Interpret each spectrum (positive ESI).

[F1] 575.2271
x=111.060 y=98
x=115.081 y=126
x=137.110 y=152
x=163.115 y=107
x=211.050 y=105
x=233.059 y=131
x=259.118 y=119
x=261.074 y=163
x=261.113 y=376 (C15H17O4+)
x=262.118 y=156
x=263.872 y=26
x=265.239 y=75
x=269.136 y=103
x=273.204 y=58 (C15H29O4+)
x=305.154 y=142
x=308.240 y=103
x=330.990 y=161
x=334.826 y=35
x=337.033 y=91
x=337.065 y=135 (C17H14NaO6+)
x=337.102 y=668 (C18H18NaO5+)
x=338.091 y=154
x=365.136 y=999
x=366.125 y=250
x=366.847 y=56
x=367.773 y=33
x=368.936 y=42
x=369.119 y=49
x=404.992 y=61
x=413.423 y=30
x=415.393 y=117
x=430.341 y=93
x=517.390 y=75
x=517.424 y=63
x=572.549 y=100
-> Likely formula C31H36O9 ([M+Na]+, ion C31H36NaO9+). This scan alone may not settle the call. Confidence 0.74. Eluted at 8.9 min.

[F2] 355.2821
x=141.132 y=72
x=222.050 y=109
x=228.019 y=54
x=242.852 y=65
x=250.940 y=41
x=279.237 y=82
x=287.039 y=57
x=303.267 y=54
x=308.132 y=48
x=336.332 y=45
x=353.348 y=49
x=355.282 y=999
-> Tentative composition C21H39O4+. This scan alone may not settle the call. Eluted at 8.9 min.

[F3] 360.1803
x=105.033 y=88 (C7H5O+)
x=123.087 y=96
x=163.074 y=999 (C10H11O2+ (C10H15NO3 lost))
x=164.075 y=110
x=165.082 y=60
x=170.000 y=61
x=233.087 y=82
x=255.193 y=77
x=280.197 y=42
x=282.176 y=85
x=300.125 y=69 (C17H18NO4+ (C3H8O lost))
x=343.130 y=96
x=343.166 y=160
-> [M+NH4]+ of C20H22O5; a weak lead is Di(propylene glycol) dibenzoate, CC(COCC(C)OC(=O)c1ccccc1)OC(=O)c1ccccc1 or something close to it. This scan alone may not settle the call. Confidence 0.60. Eluted at 9.1 min.
Structure candidates for C20H22O5 [M+NH4]+, most likely first: Di(propylene glycol) dibenzoate, CC(COCC(C)OC(=O)c1ccccc1)OC(=O)c1ccccc1: 0.26; 2-(2-benzoyloxypropoxy)propyl benzoate, CC(COC(=O)c1ccccc1)OCC(C)OC(=O)c1ccccc1: 0.09; 2-(1-benzoyloxypropan-2-yloxy)propyl benzoate, CC(COC(=O)c1ccccc1)OC(C)COC(=O)c1ccccc1: 0.08; 3-(3-benzoyloxypropoxy)propyl benzoate, O=C(OCCCOCCCOC(=O)c1ccccc1)c1ccccc1: 0.06; other: 0.51

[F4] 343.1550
x=105.034 y=352 (C7H5O+ benzoyl)
x=106.035 y=41
x=162.841 y=31
x=163.013 y=29
x=163.042 y=110
x=163.075 y=999 (C10H11O2+ (piece *CC(C)OC(=O)c1ccccc1))
x=163.177 y=30
x=164.077 y=91
x=233.049 y=36
x=341.046 y=37
x=341.250 y=138
-> Likely Di(propylene glycol) dibenzoate, CC(COCC(C)OC(=O)c1ccccc1)OC(=O)c1ccccc1 (C20H22O5, [M+H]+). This scan alone may not settle the call. Confidence 0.76. Eluted at 9.2 min.
Structure candidates for C20H22O5 [M+H]+, most likely first: Di(propylene glycol) dibenzoate, CC(COCC(C)OC(=O)c1ccccc1)OC(=O)c1ccccc1: 0.76; 2-(2-benzoyloxypropoxy)propyl benzoate, CC(COC(=O)c1ccccc1)OCC(C)OC(=O)c1ccccc1: 0.03; other: 0.21

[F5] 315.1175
x=105.024 y=150
x=149.059 y=999 (C9H9O2+ (C7H11NaO3 lost))
x=150.064 y=173
x=167.145 y=63
x=256.069 y=74
x=281.186 y=122
x=313.152 y=89
-> Likely formula C16H20O5 ([M+Na]+, ion C16H20NaO5+). This scan alone may not settle the call. Confidence 0.75. Eluted at 9.2 min.
Structure candidates for C16H20O5 [M+Na]+, most likely first: 2-[2-(2-prop-2-ynoxyethoxy)ethoxy]ethyl benzoate, C#CCOCCOCCOCCOC(=O)c1ccccc1: 0.31; other: 0.69

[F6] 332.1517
x=147.067 y=169 (C6H11O4+ (C12H11NO lost))
x=149.004 y=139
x=149.031 y=307
x=149.059 y=999 (C9H9O2+ (C9H13NO3 lost))
x=270.236 y=72
x=280.232 y=146
x=297.219 y=112
x=315.129 y=119
-> Composition C18H22NO5+; not identified further. This scan alone may not settle the call. Confidence 0.93. Eluted at 9.2 min.
Structure candidates for C18H18O5 [M+NH4]+, most likely first: Diethylene glycol dibenzoate, O=C(OCCOCCOC(=O)c1ccccc1)c1ccccc1: 0.30; other: 0.70

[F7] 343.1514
x=105.019 y=73 (C3H5O4+)
x=105.038 y=76
x=134.063 y=101
x=163.076 y=999 (C10H11O2+ (C10H12O3 lost))
x=164.049 y=42
x=164.077 y=127
x=228.135 y=76
x=281.264 y=128
x=284.284 y=88
x=298.222 y=43
x=309.207 y=64
x=341.185 y=61
x=341.281 y=83
-> [M+H]+ of C20H22O5; best candidate, uncertain: Di(propylene glycol) dibenzoate, CC(COCC(C)OC(=O)c1ccccc1)OC(=O)c1ccccc1. This scan alone may not settle the call. Confidence 0.70. Eluted at 9.2 min.
Structure candidates for C20H22O5 [M+H]+, most likely first: Di(propylene glycol) dibenzoate, CC(COCC(C)OC(=O)c1ccccc1)OC(=O)c1ccccc1: 0.70; 3-(3-benzoyloxypropoxy)propyl benzoate, O=C(OCCCOCCCOC(=O)c1ccccc1)c1ccccc1: 0.07; 2-(2-benzoyloxypropoxy)propyl benzoate, CC(COC(=O)c1ccccc1)OCC(C)OC(=O)c1ccccc1: 0.06; other: 0.17

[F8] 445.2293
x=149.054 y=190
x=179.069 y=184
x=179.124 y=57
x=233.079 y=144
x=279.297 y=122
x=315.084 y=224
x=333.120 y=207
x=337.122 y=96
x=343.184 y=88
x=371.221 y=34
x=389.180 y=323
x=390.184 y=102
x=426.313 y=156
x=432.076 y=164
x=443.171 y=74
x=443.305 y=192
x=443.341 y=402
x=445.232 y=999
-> Tentative composition C20H39NaO7P+. This scan alone may not settle the call. Eluted at 9.2 min.

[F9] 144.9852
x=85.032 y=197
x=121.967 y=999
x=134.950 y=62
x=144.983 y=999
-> Likely inorganic or metal-containing ion. This scan alone may not settle the call. Confidence 0.78. Eluted at 9.3 min.

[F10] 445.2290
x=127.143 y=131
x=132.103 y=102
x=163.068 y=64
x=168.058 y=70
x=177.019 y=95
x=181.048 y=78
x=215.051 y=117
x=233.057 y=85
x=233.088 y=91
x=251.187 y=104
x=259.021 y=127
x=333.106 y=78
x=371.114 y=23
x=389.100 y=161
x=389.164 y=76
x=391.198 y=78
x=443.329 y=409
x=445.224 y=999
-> Precursor loses 3 H2O to 391.198. Small ions: 132.103 C6H14NO2+. Formula: undetermined. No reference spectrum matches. Eluted at 9.5 min.

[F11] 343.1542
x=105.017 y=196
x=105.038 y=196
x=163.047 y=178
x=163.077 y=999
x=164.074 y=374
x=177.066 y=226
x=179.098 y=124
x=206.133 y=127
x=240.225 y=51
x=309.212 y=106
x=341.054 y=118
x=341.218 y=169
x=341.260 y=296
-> Tentative composition C20H23O5+. Much of the strong signal is not assigned to this ion. Eluted at 9.7 min.

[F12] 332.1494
x=113.136 y=90
x=145.086 y=96 (C7H13O3+ (C11H9NO2 lost))
x=149.061 y=999 (C9H9O2+ (C9H13NO3 lost))
x=150.055 y=144 (C8H8NO2+ (C10H14O3 lost))
x=151.100 y=132
x=247.017 y=75
x=315.122 y=79 (C18H19O5+ (NH3 lost))
x=330.189 y=67
-> Tentative composition C18H22NO5+. Confidence 0.68. Eluted at 9.7 min.

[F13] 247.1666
x=122.085 y=20
x=124.064 y=182
x=124.088 y=999 (C6H10N3+ (C6H9N3 lost))
x=125.086 y=45
x=148.074 y=26
x=165.112 y=143
x=187.075 y=46
x=188.117 y=41 (C11H14N3+ (CH5N3 lost))
x=189.114 y=62 (C10H13N4+ (C2H6N2 lost))
x=206.143 y=62
x=247.169 y=952 (C12H19N6+ precursor)
-> Tentative composition C12H19N6+. Confidence 0.74. Eluted at 9.9 min.

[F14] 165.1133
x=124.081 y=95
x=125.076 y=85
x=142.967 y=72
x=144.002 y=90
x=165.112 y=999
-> Tentative composition C8H13N4+. This scan alone may not settle the call. Eluted at 9.9 min.

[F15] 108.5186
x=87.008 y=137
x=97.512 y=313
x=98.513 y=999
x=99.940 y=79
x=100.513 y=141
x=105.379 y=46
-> Likely inorganic or metal-containing ion. This scan alone may not settle the call. Confidence 0.78. Eluted at 10.0 min.

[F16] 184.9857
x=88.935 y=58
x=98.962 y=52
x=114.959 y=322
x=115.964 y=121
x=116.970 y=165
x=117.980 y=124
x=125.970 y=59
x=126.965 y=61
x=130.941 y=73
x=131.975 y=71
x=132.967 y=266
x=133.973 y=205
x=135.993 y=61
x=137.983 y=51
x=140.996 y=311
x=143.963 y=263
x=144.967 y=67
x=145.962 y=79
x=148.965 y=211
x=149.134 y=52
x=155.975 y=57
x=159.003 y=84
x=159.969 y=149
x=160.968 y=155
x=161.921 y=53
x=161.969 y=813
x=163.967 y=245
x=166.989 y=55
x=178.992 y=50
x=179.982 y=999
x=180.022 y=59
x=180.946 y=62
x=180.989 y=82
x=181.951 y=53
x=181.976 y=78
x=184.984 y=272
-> Likely inorganic or metal-containing ion. Confidence 0.80. Eluted at 10.0 min.

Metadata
Acquired on: maXis
Method: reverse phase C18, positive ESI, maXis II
Run type: blank
Data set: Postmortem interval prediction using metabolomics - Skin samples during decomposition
